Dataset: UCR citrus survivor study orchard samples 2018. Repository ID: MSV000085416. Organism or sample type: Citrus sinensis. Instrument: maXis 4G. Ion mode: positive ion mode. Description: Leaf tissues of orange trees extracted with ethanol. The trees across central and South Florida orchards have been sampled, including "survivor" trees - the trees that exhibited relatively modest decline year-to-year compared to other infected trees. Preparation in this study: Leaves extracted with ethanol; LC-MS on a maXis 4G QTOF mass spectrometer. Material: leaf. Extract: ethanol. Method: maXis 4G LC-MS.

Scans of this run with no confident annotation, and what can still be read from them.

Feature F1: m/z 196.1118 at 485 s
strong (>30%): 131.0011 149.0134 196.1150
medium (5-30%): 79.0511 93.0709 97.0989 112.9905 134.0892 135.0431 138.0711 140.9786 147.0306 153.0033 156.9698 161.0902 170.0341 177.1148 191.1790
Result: Unassigned.

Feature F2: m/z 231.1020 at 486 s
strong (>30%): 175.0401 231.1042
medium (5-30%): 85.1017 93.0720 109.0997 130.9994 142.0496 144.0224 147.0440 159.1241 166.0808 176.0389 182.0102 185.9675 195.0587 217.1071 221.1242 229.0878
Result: Best ion formula, uncertain: C14H15O3+.

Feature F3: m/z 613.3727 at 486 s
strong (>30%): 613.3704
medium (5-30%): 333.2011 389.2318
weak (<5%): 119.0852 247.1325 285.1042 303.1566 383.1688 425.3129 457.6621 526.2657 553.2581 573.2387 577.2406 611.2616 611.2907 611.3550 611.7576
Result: Best ion formula, uncertain: C34H54NaO8+.

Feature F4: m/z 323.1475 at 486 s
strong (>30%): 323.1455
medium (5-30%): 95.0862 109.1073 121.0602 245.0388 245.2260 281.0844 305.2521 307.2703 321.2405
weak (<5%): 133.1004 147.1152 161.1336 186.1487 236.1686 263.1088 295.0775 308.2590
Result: Neutral losses: C6H8O6 to 147.1152. Fragments with one fitting formula: 95.0862 C7H11+.

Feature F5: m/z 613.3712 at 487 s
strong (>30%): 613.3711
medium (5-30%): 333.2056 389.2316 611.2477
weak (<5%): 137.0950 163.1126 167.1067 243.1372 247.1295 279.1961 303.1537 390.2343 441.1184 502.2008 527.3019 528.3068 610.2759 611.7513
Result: Best ion formula, uncertain: C34H54NaO8+.

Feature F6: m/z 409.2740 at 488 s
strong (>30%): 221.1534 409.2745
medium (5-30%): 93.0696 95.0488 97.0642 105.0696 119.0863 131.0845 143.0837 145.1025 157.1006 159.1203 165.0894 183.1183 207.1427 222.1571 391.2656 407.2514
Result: Best ion formula, uncertain: C27H37O3+. A better scan would help confirm this. (p = 0.78).
Fragment ions: 93.0696 C7H9+; 95.0488 C6H7O+; 97.0642 C6H9O+; 105.0696 C8H9+; 119.0863 C9H11+; 157.1006 C12H13+; 221.1534 C14H21O2+; 409.2745 precursor

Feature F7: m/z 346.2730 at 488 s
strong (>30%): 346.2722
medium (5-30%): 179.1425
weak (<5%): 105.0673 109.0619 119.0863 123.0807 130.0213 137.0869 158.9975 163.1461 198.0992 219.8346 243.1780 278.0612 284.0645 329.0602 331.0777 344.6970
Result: Fragments with one fitting formula: 123.0807 C8H11O+.

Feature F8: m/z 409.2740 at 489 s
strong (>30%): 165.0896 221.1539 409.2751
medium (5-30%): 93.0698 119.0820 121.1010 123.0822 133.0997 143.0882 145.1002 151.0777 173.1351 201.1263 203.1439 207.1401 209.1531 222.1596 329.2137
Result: Best ion formula, uncertain: C27H37O3+. A better scan would help confirm this.

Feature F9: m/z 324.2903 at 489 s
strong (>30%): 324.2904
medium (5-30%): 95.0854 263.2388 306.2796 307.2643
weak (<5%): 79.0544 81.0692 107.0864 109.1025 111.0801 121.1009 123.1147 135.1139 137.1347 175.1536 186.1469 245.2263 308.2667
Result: Likely formula C20H37NO2 ([M+H]+, ion C20H38NO2+). (p = 0.92).
Fragment ions: 79.0544 C6H7+; 81.0692 C6H9+; 95.0854 C7H11+; 107.0864 C8H11+; 111.0801 C7H11O+; 121.1009 C9H13+; 245.2263 C18H29+; 306.2796 C20H36NO+; 307.2643 C20H35O2+; 324.2904 precursor

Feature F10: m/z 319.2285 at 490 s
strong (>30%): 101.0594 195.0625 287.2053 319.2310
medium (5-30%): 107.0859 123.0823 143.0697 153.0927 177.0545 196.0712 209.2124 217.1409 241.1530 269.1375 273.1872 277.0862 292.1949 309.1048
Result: Neutral losses: C2H6O to 273.1872. Fragments with one fitting formula: 107.0859 C8H11+.

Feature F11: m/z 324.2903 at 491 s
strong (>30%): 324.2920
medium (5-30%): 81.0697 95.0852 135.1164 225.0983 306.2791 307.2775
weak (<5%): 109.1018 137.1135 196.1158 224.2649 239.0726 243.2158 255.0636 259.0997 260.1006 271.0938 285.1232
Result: Neutral losses: H2O to 306.2791. Tentative formulas, best first: C20H38NO2+ (33% of fragment height). The first would be C20H37NO2 as [M+H]+. Assuming C20H38NO2+: fragments: 306.2791 C20H36NO+, 135.1164 C10H15+, 109.1018 C8H13+, 95.0852 C7H11+, 81.0697 C6H9+.

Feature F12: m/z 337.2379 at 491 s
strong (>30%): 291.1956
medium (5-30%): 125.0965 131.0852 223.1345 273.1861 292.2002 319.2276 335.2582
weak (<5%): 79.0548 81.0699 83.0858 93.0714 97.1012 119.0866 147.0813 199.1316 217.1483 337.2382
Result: Tentatively the lipid FA 18:4;O2 ethyl ester (C20H32O4, [M+H]+). (p = 0.52).
Fragment ions: 81.0699 C6H9+; 97.1012 C7H13+; 125.0965 C8H13O+; 131.0852 C10H11+; 273.1861 C18H25O2+; 291.1956 C18H27O3+; 319.2276 C20H31O3+; 337.2382 precursor

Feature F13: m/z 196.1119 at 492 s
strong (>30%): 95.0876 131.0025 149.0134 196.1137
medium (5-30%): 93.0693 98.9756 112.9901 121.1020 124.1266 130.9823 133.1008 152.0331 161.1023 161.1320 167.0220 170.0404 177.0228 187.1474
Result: No annotation.

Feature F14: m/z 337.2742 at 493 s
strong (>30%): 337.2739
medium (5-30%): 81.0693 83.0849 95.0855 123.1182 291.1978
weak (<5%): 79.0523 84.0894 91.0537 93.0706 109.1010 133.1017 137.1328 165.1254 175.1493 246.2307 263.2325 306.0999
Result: Tentatively the lipid MG 18:2 (C21H38O4, [M+H-H2O]+).

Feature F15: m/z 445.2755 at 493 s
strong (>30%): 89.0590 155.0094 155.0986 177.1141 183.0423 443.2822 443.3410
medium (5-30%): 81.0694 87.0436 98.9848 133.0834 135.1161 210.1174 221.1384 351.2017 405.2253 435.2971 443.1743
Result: Fragments with one fitting formula: 87.0436 C4H7O2+, 81.0694 C6H9+.

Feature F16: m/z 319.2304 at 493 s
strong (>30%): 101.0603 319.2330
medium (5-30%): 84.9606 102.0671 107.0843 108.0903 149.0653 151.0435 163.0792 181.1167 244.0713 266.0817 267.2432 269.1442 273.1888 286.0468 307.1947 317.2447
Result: Best ion formula, uncertain: C17H35O3S+.

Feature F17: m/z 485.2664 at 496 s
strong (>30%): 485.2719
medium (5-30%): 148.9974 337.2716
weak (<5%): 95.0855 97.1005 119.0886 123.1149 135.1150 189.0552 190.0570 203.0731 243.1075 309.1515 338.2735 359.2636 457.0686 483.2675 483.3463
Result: Fragments with one fitting formula: 95.0855 C7H11+.

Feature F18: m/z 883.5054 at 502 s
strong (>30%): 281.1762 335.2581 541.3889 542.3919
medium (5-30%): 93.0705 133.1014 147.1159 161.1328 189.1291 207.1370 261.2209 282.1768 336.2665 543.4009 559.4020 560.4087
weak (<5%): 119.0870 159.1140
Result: Likely formula C46H74O16 ([M+H]+, ion C46H75O16+). (p = 0.82).
Fragment ions: 93.0705 C7H9+; 133.1014 C10H13+; 161.1328 C12H17+; 261.2209 C18H29O+; 335.2581 C21H35O3+; 541.3889 C34H53O5+; 559.4020 C34H55O6+; 560.4087 C34H56O6+•

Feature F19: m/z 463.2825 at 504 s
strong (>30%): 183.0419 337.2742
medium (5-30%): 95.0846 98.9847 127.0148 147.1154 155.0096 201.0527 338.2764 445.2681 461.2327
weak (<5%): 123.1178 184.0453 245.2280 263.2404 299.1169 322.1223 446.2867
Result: Likely formula C23H43O7P ([M+H]+, ion C23H44O7P+). Class: Glycerophospholipids. A better scan would help confirm this. (p = 0.90).
Structure candidates for C23H43O7P [M+H]+, most likely first: CCCCCC=CCC=CCCCCCCCC(=O)OCC(O)COP(=O)(O)OCC (40%); something else (60%)
Fragment ions: 98.9847 H4O4P+; 127.0148 C2H8O4P+; 155.0096 C3H8O5P+; 183.0419 C5H12O5P+; 201.0527 C5H14O6P+; 337.2742 C21H37O3+

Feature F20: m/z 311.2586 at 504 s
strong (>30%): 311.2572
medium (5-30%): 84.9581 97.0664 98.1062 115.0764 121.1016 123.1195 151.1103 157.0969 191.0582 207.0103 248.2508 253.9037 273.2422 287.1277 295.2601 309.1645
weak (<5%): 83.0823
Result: Best ion formula, uncertain: C19H35O3+.

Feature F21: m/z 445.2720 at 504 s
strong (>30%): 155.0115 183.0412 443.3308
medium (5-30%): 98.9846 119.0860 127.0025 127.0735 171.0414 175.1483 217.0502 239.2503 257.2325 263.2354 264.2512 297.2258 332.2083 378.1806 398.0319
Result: Best ion formula, uncertain: C23H42O6P+. Another ion of the same compound would help confirm this. (p = 0.75).
Fragment ions: 98.9846 H4O4P+; 119.0860 C9H11+; 155.0115 C3H8O5P+; 171.0414 C4H12O5P+; 175.1483 C13H19+; 183.0412 C5H12O5P+

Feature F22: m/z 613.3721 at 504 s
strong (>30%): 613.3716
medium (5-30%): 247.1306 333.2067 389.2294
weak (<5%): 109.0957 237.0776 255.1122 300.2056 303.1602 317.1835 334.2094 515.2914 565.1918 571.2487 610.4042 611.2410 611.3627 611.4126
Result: Best ion formula, uncertain: C34H54NaO8+.

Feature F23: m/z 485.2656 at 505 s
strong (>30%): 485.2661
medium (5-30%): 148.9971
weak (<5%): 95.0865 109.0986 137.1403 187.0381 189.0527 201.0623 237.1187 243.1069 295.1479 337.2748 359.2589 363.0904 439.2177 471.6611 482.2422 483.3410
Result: Best ion formula, uncertain: C23H43NaO7P+.

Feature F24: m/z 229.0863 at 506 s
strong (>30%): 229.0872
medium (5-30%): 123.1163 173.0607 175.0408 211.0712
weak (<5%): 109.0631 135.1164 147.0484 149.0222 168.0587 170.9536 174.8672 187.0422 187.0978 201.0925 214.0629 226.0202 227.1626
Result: Best ion formula, uncertain: C14H13O3+.

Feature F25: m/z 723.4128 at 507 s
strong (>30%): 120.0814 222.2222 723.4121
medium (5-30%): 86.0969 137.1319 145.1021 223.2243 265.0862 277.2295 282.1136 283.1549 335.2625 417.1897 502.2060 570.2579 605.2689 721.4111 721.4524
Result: Fragments with one fitting formula: 120.0814 C8H10N+, 86.0969 C5H12N+. Possible markers: 120.0814 (phenylalanine immonium).
